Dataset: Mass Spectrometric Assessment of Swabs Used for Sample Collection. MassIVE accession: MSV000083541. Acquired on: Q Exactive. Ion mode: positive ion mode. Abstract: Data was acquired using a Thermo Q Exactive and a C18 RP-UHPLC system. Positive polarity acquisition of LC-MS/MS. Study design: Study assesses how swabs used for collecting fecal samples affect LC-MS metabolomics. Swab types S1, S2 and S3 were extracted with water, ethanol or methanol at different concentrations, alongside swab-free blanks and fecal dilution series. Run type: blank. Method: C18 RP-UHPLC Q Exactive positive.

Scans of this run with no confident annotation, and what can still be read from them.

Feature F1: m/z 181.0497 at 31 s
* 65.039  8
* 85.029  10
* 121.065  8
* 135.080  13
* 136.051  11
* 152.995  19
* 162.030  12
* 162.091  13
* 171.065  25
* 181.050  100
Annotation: Ion formula C9H9O4+; adduct and structure open.

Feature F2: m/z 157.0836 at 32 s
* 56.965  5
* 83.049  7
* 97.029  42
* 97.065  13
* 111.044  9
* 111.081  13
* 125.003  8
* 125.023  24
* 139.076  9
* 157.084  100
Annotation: Ion formula probably C6H14NaO3+. The call may need more than this one scan.

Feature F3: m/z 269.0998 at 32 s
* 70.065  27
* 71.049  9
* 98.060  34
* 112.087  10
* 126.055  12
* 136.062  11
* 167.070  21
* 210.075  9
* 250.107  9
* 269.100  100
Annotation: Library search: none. No confident formula. By mass alone: 136.062 C5H6N5+, 126.055 C6H8NO2+, 112.087 C5H10N3+, 98.060 C5H8NO+, 71.049 C4H7O+, 70.065 C4H8N+.

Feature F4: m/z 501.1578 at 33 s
* 127.037  2 C4H8NaO3+
* 169.048  1 C6H10NaO4+
* 185.042  1 C6H10NaO5+
* 206.055  9 C9H11NaO4+•
* 207.063  4 C9H12NaO4+
* 229.069  2 C8H14NaO6+
* 317.084  26 C11H18NaO9+
* 318.089  1
* 369.116  3 C15H22NaO9+
* 501.158  100 C20H30NaO13+ (precursor)
Annotation: [M+Na]+ of C20H30O13; a weak lead is COc1cc(OC)c(OC2OC(COC3OCC(O)(CO)C3O)C(O)C(O)C2O)c(OC)c1 or something close to it. Likely class: Organooxygen compounds.

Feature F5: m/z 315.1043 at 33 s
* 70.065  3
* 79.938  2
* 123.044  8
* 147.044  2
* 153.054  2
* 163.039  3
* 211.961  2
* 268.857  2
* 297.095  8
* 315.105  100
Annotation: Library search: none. No confident formula. Losses from the precursor: H2O to 297.095. By mass alone: 123.044 C7H7O2+, 70.065 C4H8N+.

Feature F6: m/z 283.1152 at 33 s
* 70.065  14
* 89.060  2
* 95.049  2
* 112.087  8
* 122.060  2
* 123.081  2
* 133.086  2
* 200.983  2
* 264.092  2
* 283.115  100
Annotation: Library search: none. Formula candidates: C10H15N6O4+ (score 0.27, explains 67%). By mass alone: 133.086 C6H13O3+, 123.081 C8H11O+, 122.060 C7H8NO+, 112.087 C5H10N3+, 95.049 C6H7O+, 89.060 C4H9O2+, 70.065 C4H8N+.

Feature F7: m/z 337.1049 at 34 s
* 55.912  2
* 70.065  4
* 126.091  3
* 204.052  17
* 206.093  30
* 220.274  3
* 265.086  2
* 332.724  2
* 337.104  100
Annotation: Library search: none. No confident formula. By mass alone: 126.091 C7H12NO+, 70.065 C4H8N+.

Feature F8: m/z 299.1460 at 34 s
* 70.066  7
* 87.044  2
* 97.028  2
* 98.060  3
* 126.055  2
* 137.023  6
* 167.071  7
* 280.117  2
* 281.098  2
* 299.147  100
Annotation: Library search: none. No confident formula. By mass alone: 98.060 C5H8NO+, 97.028 C5H5O2+, 87.044 C4H7O2+, 70.066 C4H8N+.

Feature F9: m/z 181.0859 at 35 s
* 93.070  20 C7H9+ loss of C3H4O3
* 99.044  30 C5H7O2+ loss of C5H6O
* 107.086  24 C8H11+ loss of C2H2O3
* 121.065  35 C8H9O+ loss of C2H4O2
* 135.081  100 C9H11O+ loss of CH2O2
* 139.076  25 C8H11O2+ loss of C2H2O
* 152.995  17
* 163.076  49 C10H11O2+ loss of H2O
* 171.065  24
* 181.086  69 C10H13O3+ (precursor)
Annotation: Ion formula C10H13O3+; adduct and structure open. A better scan would help confirm this.

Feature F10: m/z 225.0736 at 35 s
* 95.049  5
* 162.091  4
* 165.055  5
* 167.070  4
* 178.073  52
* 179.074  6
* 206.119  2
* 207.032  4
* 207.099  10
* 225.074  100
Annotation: Ion formula probably C9H14NaO5+. The call may need more than this one scan.

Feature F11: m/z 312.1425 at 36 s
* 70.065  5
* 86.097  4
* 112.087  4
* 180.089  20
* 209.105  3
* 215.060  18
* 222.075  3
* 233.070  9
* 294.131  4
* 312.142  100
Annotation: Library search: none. No confident formula. By mass alone: 112.087 C5H10N3+, 86.097 C5H12N+, 70.065 C4H8N+.

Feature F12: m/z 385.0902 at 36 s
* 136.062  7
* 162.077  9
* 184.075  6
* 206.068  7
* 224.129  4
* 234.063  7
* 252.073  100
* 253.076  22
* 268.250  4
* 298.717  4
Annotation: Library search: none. No confident formula. By mass alone: 162.077 C7H8N5+, 136.062 C5H6N5+.

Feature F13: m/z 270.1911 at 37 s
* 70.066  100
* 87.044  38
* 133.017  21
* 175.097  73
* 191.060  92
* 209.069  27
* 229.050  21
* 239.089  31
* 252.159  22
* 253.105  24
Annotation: Ion formula probably C12H24N5O2+. A better scan would help confirm this.

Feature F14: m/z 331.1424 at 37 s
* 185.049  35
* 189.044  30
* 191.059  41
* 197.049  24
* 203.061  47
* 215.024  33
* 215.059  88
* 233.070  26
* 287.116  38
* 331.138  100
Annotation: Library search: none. No confident formula.

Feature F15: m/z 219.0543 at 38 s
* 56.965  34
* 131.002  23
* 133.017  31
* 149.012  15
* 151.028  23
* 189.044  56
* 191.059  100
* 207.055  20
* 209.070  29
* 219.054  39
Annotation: Reads as calcium adduct ion (CaC7H15O5+).
